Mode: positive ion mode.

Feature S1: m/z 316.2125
+ 0-10%:
98.0591 [C5H8NO+]
++ 10-30%:
99.0448 [C5H7O2+], 115.0380 [C5H7O3+], 144.0661 [C6H10NO3+], 165.0543 [C9H9O3+], 176.0922 [C7H14NO4+], 217.1272
+++ 30-70%:
159.0645 [C7H11O4+], 316.2126 [C16H30NO5+ precursor]
++++ 70-100%:
216.1229 [C10H18NO4+]
Result: [M+H]+ of C16H29NO5; best candidate, uncertain: COC(=O)CCC(=O)OCCN1C(C)(C)CC(O)CC1(C)C. Eluted at 92 s.
Possible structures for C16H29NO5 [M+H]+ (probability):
- COC(=O)CCC(=O)OCCN1C(C)(C)CC(O)CC1(C)C, p=0.62
- C=C(CC(=O)OC)OOCCN1C(C)(C)CC(O)CC1(C)C, p=0.06
- COC(=O)CCC(=O)OCCN1C(C)(C)CCC(O)C1(C)C, p=0.03
- none of these, p=0.29

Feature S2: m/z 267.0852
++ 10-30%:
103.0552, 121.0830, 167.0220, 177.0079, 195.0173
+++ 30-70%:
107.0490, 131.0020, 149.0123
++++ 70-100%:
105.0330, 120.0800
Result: Mass differences fit C6H10O5 to 105.0330. Fragments with one fitting formula: 107.0490 C7H7O+, 105.0330 C7H5O+. Commonly read as 105.0330 (benzoyl), though other structures fit. No formula scored well. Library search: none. Eluted at 100 s.

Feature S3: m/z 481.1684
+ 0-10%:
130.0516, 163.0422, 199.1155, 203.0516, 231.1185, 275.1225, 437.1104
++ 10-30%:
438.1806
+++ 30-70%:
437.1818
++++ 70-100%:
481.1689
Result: The ion is C21H30NaO11+. This scan alone may not settle the call. Eluted at 114 s.

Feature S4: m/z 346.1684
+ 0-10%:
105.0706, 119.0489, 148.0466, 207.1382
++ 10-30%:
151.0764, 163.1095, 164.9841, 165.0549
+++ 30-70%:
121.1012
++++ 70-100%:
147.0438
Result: Fragments with one fitting formula: 121.1012 C9H13+. No formula scored well. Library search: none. Eluted at 117 s.

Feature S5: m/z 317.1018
+ 0-10%:
72.0793, 119.0484 [C8H7O+], 141.0535 [C7H9O3+], 153.0556, 166.0584
++ 10-30%:
123.0445 [C7H7O2+], 147.0443 [C9H7O2+], 163.0388 [C9H7O3+], 207.0646 [C11H11O4+]
++++ 70-100%:
165.0545 [C9H9O3+]
Result: Likely formula C17H16O6 ([M+H]+, ion C17H17O6+). Eluted at 123 s.

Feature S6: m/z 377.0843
++ 10-30%:
123.0438 [C7H7O2+], 135.0424 [C6H8NaO2+], 149.0129, 164.0436, 197.0406, 215.0524 [C7H12NaO6+], 317.1039
+++ 30-70%:
163.0386 [C9H7O3+], 165.0547 [C9H9O3+]
++++ 70-100%:
377.0857 [C16H18NaO9+ precursor]
Result: [M+Na]+ of C16H18O9; best candidate, uncertain: Chlorogenic Acid, O=C(C=Cc1ccc(O)c(O)c1)OC1CC(O)(C(=O)O)CC(O)C1O. Eluted at 125 s.
Possible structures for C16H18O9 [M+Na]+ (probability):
- Chlorogenic Acid, O=C(C=Cc1ccc(O)c(O)c1)OC1CC(O)(C(=O)O)CC(O)C1O, p=0.67
- Cryptochlorogenic acid, O=C(C=Cc1ccc(O)c(O)c1)OC1C(O)CC(O)(C(=O)O)CC1O, p=0.15
- 1-Caffeoylquinic acid, O=C(C=Cc1ccc(O)c(O)c1)OC1(C(=O)O)CC(O)C(O)C(O)C1, p=0.03
- none of these, p=0.15

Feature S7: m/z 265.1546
++ 10-30%:
72.0823, 117.0333 [C8H5O+], 131.0009, 145.0263, 164.0425, 167.0230
+++ 30-70%:
120.0811 [C8H10N+], 135.0446 [C8H7O2+], 149.0108
++++ 70-100%:
163.0386 [C9H7O3+]
Result: Tentatively Valylphenylalanine, CC(C)C(N)C(=O)NC(Cc1ccccc1)C(=O)O or a related isomer (C14H20N2O3, [M+H]+). Likely class: Carboxylic acids and derivatives. Eluted at 128 s.

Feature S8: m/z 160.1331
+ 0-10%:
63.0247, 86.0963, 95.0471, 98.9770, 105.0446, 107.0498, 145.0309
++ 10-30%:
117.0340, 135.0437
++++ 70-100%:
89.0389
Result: Ion formula probably C8H18NO2+. Some main peaks are unassigned, so the spectrum may be mixed. Eluted at 130 s.

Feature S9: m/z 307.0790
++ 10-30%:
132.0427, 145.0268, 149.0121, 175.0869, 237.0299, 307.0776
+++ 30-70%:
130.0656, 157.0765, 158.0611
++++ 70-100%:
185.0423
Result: The ion is C13H16NaO7+. Another ion of the same compound would help confirm this. Some main peaks are unassigned, so the spectrum may be mixed. Eluted at 131 s.

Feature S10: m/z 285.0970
+ 0-10%:
69.0343 [C4H5O+], 124.0483
++ 10-30%:
79.0542 [C6H7+], 97.0279 [C5H5O2+], 105.0335 [C7H5O+], 109.0283 [C6H5O2+]
+++ 30-70%:
127.0387 [C6H7O3+], 145.0496 [C6H9O4+]
++++ 70-100%:
85.0286 [C4H5O2+], 123.0440 [C7H7O2+]
Result: Likely Benzoyl-beta-D-glucoside, O=C(OC1OC(CO)C(O)C(O)C1O)c1ccccc1 or a close isomer (C13H16O7, [M+H]+). Eluted at 131 s.
Possible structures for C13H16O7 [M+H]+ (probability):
- Benzoyl-beta-D-glucoside, O=C(OC1OC(CO)C(O)C(O)C1O)c1ccccc1, p=0.75
- none of these, p=0.25

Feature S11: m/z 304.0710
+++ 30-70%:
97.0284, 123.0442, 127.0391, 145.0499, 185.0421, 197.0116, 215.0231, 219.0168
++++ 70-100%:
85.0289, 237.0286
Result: Likely metal adduct ion. Eluted at 132 s.

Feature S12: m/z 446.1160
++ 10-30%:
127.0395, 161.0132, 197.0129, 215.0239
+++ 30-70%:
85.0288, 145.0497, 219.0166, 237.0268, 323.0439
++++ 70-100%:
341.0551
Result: Fragments with one fitting formula: 145.0497 C6H9O4+, 85.0288 C4H5O2+. No formula scored well. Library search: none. Eluted at 133 s.

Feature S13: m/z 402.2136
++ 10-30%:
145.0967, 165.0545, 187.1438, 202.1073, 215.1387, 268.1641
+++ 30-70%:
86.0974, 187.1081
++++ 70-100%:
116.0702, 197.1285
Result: Ion formula probably C19H32NO8+. This scan alone may not settle the call. Some main peaks are unassigned, so the spectrum may be mixed. Eluted at 141 s.

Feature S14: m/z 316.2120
+ 0-10%:
81.0705 [C6H9+], 166.0582
++ 10-30%:
123.1167 [C9H15+], 147.0437 [C9H7O2+], 159.1124, 207.0650, 316.2126 [C16H30NO5+ precursor]
+++ 30-70%:
123.0441 [C7H7O2+]
++++ 70-100%:
102.0912 [C5H12NO+], 165.0547 [C9H9O3+]
Result: Likely formula C16H29NO5 ([M+H]+, ion C16H30NO5+). This scan alone may not settle the call. Eluted at 142 s.
Possible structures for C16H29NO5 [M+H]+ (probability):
- COC(=O)CCC(=O)OCCN1C(C)(C)CC(O)CC1(C)C, p=0.09
- CC1(C)CC(OC(=O)CCCC(=O)O)CC(C)(C)N1CCO (in silico), p=0.03
- none of these, p=0.88

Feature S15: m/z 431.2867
+ 0-10%:
172.1531, 213.1620
++ 10-30%:
185.1644 [C10H21N2O+], 215.1394 [C10H19N2O3+], 233.1500 [C10H21N2O4+]
+++ 30-70%:
72.0816 [C4H10N+], 86.0964 [C5H12N+], 163.0383 [C9H7O3+], 199.1441 [C10H19N2O2+]
++++ 70-100%:
171.1492 [C9H19N2O+]
Result: Likely formula C20H38N4O6 ([M+H]+, ion C20H39N4O6+). Eluted at 149 s.
Possible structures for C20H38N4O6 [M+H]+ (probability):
- CC(C)CC(NC(=O)C(NC(=O)C(N)C(C)C)C(C)C)C(=O)NC(C(=O)O)C(C)O (in silico), p=0.08
- CCC(C)C(NC(=O)C(NC(=O)C(N)C(C)C)C(C)C)C(=O)NC(C(=O)O)C(C)O (in silico), p=0.05
- none of these, p=0.87

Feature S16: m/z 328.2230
+ 0-10%:
147.0430 [C9H7O2+], 154.0855 [C8H12NO2+], 186.1683
++ 10-30%:
70.0653 [C4H8N+], 72.0812 [C4H10N+], 164.9844, 229.1535 [C11H21N2O3+]
+++ 30-70%:
86.0962 [C5H12N+], 185.1638 [C10H21N2O+]
++++ 70-100%:
116.0711 [C5H10NO2+]
Result: Tentatively Leu-Val-Pro, CC(C)CC(N)C(=O)NC(C(=O)N1CCCC1C(=O)O)C(C)C or a related isomer (C16H29N3O4, [M+H]+). Likely class: Carboxylic acids and derivatives. Eluted at 149 s.
Possible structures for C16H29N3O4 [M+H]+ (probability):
- Ile-Val-Pro, CCC(C)C(N)C(=O)NC(C(=O)N1CCCC1C(=O)O)C(C)C, p=0.10
- Val-Ile-Pro, CCC(C)C(NC(=O)C(N)C(C)C)C(=O)N1CCCC1C(=O)O, p=0.08
- Leu-Val-Pro, CC(C)CC(N)C(=O)NC(C(=O)N1CCCC1C(=O)O)C(C)C, p=0.06
- Val-Leu-Pro, CC(C)CC(NC(=O)C(N)C(C)C)C(=O)N1CCCC1C(=O)O, p=0.04
- none of these, p=0.72

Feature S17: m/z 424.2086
++ 10-30%:
86.0969 [C5H12N+], 123.0441 [C7H7O2+], 136.0761 [C8H10NO+], 147.0451, 182.0804 [C9H12NO3+], 215.1398 [C10H19N2O3+], 247.1082 [C13H15N2O3+], 293.1129 [C14H17N2O5+]
+++ 30-70%:
317.1023 [C17H17O6+]
++++ 70-100%:
165.0549 [C9H9O3+]
Result: Tentatively Ile-Glu-Tyr, CCC(C)C(N)C(=O)NC(CCC(=O)O)C(=O)NC(Cc1ccc(O)cc1)C(=O)O or a related isomer (C20H29N3O7, [M+H]+). Eluted at 150 s.
Possible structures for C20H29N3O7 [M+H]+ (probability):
- Ile-Glu-Tyr, CCC(C)C(N)C(=O)NC(CCC(=O)O)C(=O)NC(Cc1ccc(O)cc1)C(=O)O, p=0.18
- Leu-Glu-Tyr, CC(C)CC(N)C(=O)NC(CCC(=O)O)C(=O)NC(Cc1ccc(O)cc1)C(=O)O, p=0.06
- none of these, p=0.76

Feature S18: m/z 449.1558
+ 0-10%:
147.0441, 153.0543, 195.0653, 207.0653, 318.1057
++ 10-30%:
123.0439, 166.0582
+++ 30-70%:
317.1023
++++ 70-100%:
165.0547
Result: Ranked ion formulas (unconfirmed): C21H25N2O9+ (score 0.78, explains 97%). Top candidate: [M+H]+ of C21H24N2O9. If C21H25N2O9+: fragments: 317.1023 C17H17O6+, 207.0653 C11H11O4+, 195.0653 C10H11O4+, 165.0547 C9H9O3+, 153.0543 C8H9O3+, 147.0441 C9H7O2+, 123.0439 C7H7O2+. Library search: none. Eluted at 152 s.

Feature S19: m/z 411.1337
++ 10-30%:
105.0573 [C7H7N+•], 196.0966 [C10H14NO3+], 208.0972 [C11H14NO3+], 240.0871 [C11H14NO5+], 288.0538 [C11H14NO6S+]
+++ 30-70%:
124.0866 [C6H10N3+], 204.0435, 224.0919 [C11H14NO4+], 411.1337 [C17H23N4O6S+ precursor]
++++ 70-100%:
222.0761 [C11H12NO4+]
Result: Likely formula C17H22N4O6S ([M+H]+, ion C17H23N4O6S+). Eluted at 152 s.
Possible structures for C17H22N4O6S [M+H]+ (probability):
- Cc1cc(C)nc(NS(=O)(=O)c2ccc(NCC(=O)C(O)C(O)CO)cc2)n1 (in silico), p=0.11
- none of these, p=0.89

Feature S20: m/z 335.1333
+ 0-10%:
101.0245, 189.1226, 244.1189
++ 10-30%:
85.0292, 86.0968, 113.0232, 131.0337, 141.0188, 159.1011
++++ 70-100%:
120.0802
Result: Mass differences fit C6H8O6 to 159.1011. Fragments with one fitting formula: 159.1011 C8H15O3+, 131.0337 C5H7O4+, 120.0802 C8H10N+, 113.0232 C5H5O3+, 86.0968 C5H12N+. Commonly read as 120.0802 (phenylalanine immonium), 86.0968 (leucine or isoleucine immonium), though other structures fit. No formula scored well. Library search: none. Eluted at 156 s.

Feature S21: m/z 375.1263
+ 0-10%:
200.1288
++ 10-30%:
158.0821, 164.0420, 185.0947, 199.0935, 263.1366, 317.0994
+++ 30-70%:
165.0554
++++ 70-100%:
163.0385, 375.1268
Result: Mass differences fit C6H8O6 to 199.0935. No formula scored well. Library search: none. Eluted at 157 s.

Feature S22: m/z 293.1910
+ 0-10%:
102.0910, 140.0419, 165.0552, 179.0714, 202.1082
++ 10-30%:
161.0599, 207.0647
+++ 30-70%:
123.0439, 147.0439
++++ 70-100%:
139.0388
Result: No formula scored well. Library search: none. Eluted at 159 s.

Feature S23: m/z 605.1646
++ 10-30%:
139.0391 [C7H7O3+], 193.0496 [C10H9O4+], 273.0743, 297.0749 [C17H13O5+], 313.0704 [C17H13O6+], 315.0872 [C17H15O6+], 435.1057 [C24H19O8+]
+++ 30-70%:
163.0385 [C9H7O3+], 301.0717
++++ 70-100%:
153.0546 [C8H9O3+]
Result: Likely formula C32H28O12 ([M+H]+, ion C32H29O12+). Likely class: Flavonoids. Eluted at 160 s.

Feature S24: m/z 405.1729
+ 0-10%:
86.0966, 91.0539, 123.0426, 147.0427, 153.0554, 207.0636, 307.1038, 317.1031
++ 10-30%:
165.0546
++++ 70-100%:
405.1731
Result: Fragments with one fitting formula: 91.0539 C7H7+, 86.0966 C5H12N+. Commonly read as 91.0539 (benzyl or tropylium), though other structures fit. No formula scored well. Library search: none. Eluted at 162 s.

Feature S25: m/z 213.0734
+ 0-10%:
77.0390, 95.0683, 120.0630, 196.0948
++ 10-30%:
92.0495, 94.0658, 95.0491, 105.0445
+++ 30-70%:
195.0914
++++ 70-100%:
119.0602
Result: Fragments with one fitting formula: 119.0602 C7H7N2+, 105.0445 C6H5N2+, 92.0495 C6H6N+, 77.0390 C6H5+. No formula scored well. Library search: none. Eluted at 166 s.

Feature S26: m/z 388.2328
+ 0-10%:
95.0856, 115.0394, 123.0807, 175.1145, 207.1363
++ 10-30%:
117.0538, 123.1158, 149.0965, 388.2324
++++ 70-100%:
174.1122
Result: Fragments with one fitting formula: 174.1122 C8H16NO3+, 149.0965 C10H13O+, 123.0807 C8H11O+, 115.0394 C5H7O3+, 95.0856 C7H11+. No formula scored well. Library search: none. Eluted at 168 s.

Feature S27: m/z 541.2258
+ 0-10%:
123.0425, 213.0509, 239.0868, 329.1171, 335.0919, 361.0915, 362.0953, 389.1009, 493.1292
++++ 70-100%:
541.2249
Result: The ion is C24H38NaO12+. This scan alone may not settle the call. Eluted at 172 s.

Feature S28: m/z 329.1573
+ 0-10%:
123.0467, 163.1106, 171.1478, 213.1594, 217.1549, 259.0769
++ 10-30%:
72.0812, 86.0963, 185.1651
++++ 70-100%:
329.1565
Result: Fragments with one fitting formula: 86.0963 C5H12N+, 72.0812 C4H10N+. Commonly read as 86.0963 (leucine or isoleucine immonium), though other structures fit. No formula scored well. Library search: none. Eluted at 174 s.

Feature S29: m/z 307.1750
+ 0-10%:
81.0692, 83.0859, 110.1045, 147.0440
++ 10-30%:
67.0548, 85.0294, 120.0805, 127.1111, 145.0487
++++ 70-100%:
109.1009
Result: Mass differences fit C6H12O6 to 127.1111. Fragments with one fitting formula: 120.0805 C8H10N+, 109.1009 C8H13+, 83.0859 C6H11+. Commonly read as 120.0805 (phenylalanine immonium), though other structures fit. Ranked ion formulas (unconfirmed): C14H27O7+ (score 0.28, explains 38%). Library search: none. Eluted at 174 s.

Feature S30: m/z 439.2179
+ 0-10%:
83.0844, 110.1048, 123.0427, 133.0483, 145.0495 [C6H9O4+]
++ 10-30%:
85.0284 [C4H5O2+], 127.1114 [C8H15O+], 165.0544 [C9H9O3+], 317.1013
++++ 70-100%:
109.1007 [C8H13+]
Result: Likely formula C19H34O11 ([M+H]+, ion C19H35O11+). Likely class: Fatty Acyls. Eluted at 175 s.

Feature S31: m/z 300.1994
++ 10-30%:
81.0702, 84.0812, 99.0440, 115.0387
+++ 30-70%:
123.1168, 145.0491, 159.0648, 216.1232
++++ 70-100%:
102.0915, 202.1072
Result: Probably not a sample metabolite as such: magnesium adduct ion, MgC12H31NO4Na+. Eluted at 178 s.

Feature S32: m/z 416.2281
++ 10-30%:
86.0978, 116.0706 [C5H10NO2+], 123.1168 [C9H15+], 201.1227, 203.1111, 216.1239, 416.2258 [C20H34NO8+ precursor]
+++ 30-70%:
145.0489 [C6H9O4+], 173.1290
++++ 70-100%:
202.1070 [C9H16NO4+]
Result: Likely formula C20H33NO8 ([M+H]+, ion C20H34NO8+). This scan alone may not settle the call. Eluted at 178 s.

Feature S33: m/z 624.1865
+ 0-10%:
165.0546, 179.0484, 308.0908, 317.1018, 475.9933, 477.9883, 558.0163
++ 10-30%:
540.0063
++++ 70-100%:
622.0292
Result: Ion formula probably C27H34N3O12S+. Some main peaks are unassigned, so the spectrum may be mixed. Eluted at 181 s.

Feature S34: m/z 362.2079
++ 10-30%:
70.0655 [C4H8N+], 72.0815 [C4H10N+], 86.0960 [C5H12N+], 120.0809 [C8H10N+], 156.1015 [C8H14NO2+], 166.0838, 169.1336 [C9H17N2O+], 264.1421
+++ 30-70%:
201.1218
++++ 70-100%:
263.1391 [C14H19N2O3+]
Result: Ion formula probably C19H28N3O4+. Eluted at 181 s.
Possible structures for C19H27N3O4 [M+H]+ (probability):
- Val-Pro-Phe, CC(C)C(N)C(=O)N1CCCC1C(=O)NC(Cc1ccccc1)C(=O)O, p=0.12
- none of these, p=0.88

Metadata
Source given for the study: food metagenome
Instrument: maXis
Extract: ethanol
Material: food and beverage
Method: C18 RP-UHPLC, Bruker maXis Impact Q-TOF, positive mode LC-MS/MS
Title: Global Foodomics dataset 3500
